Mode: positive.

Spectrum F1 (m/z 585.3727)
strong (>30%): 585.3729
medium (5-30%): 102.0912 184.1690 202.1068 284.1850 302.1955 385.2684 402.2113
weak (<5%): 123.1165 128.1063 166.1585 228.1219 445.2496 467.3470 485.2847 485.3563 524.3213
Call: Ion C30H53N2O9+, likely [M+H]+ of C30H52N2O9; structure open. (p = 0.71). It comes off at 4.1 min.
Fragment ions: 585.3729 precursor; 485.3563 C26H49N2O6+; 485.2847 C24H41N2O8+; 467.3470 C26H47N2O5+; 402.2113 C19H32NO8+; 385.2684 C20H37N2O5+; 302.1955 C15H28NO5+; 284.1850 C15H26NO4+; 202.1068 C9H16NO4+; 184.1690 C11H22NO+; 166.1585 C11H20N+; 128.1063 C7H14NO+; 123.1165 C9H15+; 102.0912 C5H12NO+

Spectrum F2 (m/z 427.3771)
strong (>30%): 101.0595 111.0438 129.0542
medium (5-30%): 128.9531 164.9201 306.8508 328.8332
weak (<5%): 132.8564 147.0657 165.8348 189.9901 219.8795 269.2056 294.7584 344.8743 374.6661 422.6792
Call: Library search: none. Tentative formulas, best first: C26H51O4+ (44% of fragment height). Small ions: 129.0542 C6H9O3+, 111.0438 C6H7O2+, 101.0595 C5H9O2+. It comes off at 2.4 min.

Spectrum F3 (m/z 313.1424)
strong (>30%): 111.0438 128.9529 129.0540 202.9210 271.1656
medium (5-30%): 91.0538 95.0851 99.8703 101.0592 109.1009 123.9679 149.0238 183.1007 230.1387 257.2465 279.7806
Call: Tentative composition C19H21O4+. A better scan would help confirm this. It comes off at 1.9 min.

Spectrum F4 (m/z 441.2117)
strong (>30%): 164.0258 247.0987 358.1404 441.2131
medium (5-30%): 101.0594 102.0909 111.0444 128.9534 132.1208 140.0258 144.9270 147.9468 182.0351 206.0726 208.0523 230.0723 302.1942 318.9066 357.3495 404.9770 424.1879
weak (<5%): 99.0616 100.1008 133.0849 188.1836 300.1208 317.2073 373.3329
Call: Tentative composition C23H29N4O5+. A better scan would help confirm this. (p = 0.70). It comes off at 4.9 min.
Fragment ions: 441.2131 precursor; 424.1879 C23H26N3O5+; 358.1404 C18H20N3O5+; 247.0987 C17H13NO+•; 208.0523 C14H8O2+•; 206.0726 C15H10O+•; 111.0444 C6H7O2+; 102.0909 C5H12NO+; 101.0594 C5H9O2+

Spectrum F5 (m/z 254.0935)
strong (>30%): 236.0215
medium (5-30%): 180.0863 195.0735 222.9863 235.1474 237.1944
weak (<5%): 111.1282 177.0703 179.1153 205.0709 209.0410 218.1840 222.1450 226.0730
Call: Ion formula C13H17ClNO2+; adduct and structure open. A better scan would help confirm this. Much of the strong signal is not assigned to this ion. It comes off at 4.1 min.

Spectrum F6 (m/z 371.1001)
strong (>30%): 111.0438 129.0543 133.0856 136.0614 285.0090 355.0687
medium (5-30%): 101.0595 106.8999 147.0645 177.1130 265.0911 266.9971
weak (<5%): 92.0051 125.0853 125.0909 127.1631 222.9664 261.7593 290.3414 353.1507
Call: Reads as siloxane background ion. (p = 0.95). It comes off at 3.8 min.

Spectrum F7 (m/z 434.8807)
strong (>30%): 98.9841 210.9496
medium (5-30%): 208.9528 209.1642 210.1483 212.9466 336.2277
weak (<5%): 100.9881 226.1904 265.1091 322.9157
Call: Reads as inorganic or metal-containing ion. (p = 0.80). It comes off at 3.8 min.

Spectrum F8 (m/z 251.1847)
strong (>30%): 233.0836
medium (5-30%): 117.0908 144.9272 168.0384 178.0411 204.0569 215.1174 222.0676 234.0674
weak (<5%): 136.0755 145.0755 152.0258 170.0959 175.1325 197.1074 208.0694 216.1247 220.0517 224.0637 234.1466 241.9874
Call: Ion C12H27O5+, likely [M+H]+ of C12H26O5; structure open. It comes off at 4.3 min.

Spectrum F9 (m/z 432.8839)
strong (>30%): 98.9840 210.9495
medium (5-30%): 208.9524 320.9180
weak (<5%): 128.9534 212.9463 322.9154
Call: Reads as inorganic or metal-containing ion. (p = 0.80). It comes off at 2.3 min.

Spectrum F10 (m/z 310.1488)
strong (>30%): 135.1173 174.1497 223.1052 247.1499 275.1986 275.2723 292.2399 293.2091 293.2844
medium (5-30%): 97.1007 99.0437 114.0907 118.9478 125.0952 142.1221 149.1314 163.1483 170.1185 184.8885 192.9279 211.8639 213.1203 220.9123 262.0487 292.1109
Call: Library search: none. Formula: undetermined. Small ions: 163.1483 C12H19+, 135.1173 C10H15+, 97.1007 C7H13+. It comes off at 4.0 min.

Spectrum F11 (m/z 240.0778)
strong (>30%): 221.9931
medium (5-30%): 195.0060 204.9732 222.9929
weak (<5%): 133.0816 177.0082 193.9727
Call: Ion formula C12H15ClNO2+; adduct and structure open. A better scan would help confirm this. Much of the strong signal is not assigned to this ion. It comes off at 3.9 min.

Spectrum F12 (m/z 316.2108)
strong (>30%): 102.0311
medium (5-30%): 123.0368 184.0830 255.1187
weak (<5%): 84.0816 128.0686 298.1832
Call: Tentative composition C16H30NO5+. (p = 0.82). It comes off at 4.5 min.

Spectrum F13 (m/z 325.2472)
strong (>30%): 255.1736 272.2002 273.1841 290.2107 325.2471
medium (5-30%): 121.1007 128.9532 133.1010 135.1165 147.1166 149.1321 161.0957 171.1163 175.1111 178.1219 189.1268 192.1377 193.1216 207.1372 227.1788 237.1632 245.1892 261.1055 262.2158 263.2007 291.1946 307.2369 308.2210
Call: Tentative composition C18H33N2O3+. Another ion of the same compound would help confirm this. (p = 0.53). It comes off at 5.0 min.
Fragment ions: 325.2471 precursor; 308.2210 C18H30NO3+; 307.2369 C18H31N2O2+; 290.2107 C18H28NO2+; 272.2002 C18H26NO+; 263.2007 C17H27O2+; 262.2158 C17H28NO+; 245.1892 C17H25O+; 227.1788 C17H23+; 207.1372 C13H19O2+; 193.1216 C12H17O2+; 192.1377 C12H18NO+; 178.1219 C11H16NO+; 175.1111 C12H15O+; 171.1163 C13H15+; 161.0957 C11H13O+; 149.1321 C11H17+; 147.1166 C11H15+; 135.1165 C10H15+; 133.1010 C10H13+; 121.1007 C9H13+

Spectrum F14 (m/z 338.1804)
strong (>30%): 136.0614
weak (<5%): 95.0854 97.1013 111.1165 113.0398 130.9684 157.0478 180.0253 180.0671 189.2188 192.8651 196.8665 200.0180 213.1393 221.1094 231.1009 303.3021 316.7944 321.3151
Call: Tentative composition C15H24N5O4+. (p = 0.59). It comes off at 3.5 min.
Fragment ions: 136.0614 C5H6N5+; 97.1013 C7H13+

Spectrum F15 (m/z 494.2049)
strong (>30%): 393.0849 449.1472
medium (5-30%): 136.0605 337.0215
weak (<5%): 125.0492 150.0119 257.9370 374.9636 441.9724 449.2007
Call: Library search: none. Formula: undetermined. Precursor loses C2H7N to 449.1472. It comes off at 2.8 min.

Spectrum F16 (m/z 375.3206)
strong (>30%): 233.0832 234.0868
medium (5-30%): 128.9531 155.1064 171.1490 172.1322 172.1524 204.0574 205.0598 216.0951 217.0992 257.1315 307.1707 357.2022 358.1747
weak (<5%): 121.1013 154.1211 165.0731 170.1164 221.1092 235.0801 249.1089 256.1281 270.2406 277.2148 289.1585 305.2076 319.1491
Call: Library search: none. Formula: undetermined. Small ions: 171.1490 C9H19N2O+, 155.1064 C9H15O2+. It comes off at 4.4 min.

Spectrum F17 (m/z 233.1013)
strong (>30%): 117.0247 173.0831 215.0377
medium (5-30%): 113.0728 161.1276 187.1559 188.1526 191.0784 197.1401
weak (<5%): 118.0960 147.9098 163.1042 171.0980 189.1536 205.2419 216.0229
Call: Ion formula C10H17O6+; adduct and structure open. A better scan would help confirm this. Much of the strong signal is not assigned to this ion. It comes off at 4.3 min.

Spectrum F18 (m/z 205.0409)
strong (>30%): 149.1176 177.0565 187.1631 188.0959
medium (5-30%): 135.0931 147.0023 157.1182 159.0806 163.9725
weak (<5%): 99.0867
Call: Ion formula C12H10ClO+; adduct and structure open. A better scan would help confirm this. Much of the strong signal is not assigned to this ion. It comes off at 4.2 min.

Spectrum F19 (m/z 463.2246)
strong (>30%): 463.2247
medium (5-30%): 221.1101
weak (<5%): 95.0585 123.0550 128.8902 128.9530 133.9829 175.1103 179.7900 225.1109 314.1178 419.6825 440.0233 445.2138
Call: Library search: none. Formula: undetermined. Precursor loses H2O to 445.2138. Small ions: 123.0550 C6H7N2O+. It comes off at 4.4 min.

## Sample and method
Organism or sample type: Mus musculus
Instrument: LTQ Orbitrap Velos
Preparation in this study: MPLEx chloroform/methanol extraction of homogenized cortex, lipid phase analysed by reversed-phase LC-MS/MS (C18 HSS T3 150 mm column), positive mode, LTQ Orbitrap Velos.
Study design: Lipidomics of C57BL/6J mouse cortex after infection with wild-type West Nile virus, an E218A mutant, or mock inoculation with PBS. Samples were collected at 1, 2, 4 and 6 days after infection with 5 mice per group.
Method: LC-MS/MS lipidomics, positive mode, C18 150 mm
Extract: MPLEx chloroform/methanol, lipid phase
Time: 2 days
Strain: C57BL/6J
Material: brain cortex
Treatment: wild-type West Nile virus
Data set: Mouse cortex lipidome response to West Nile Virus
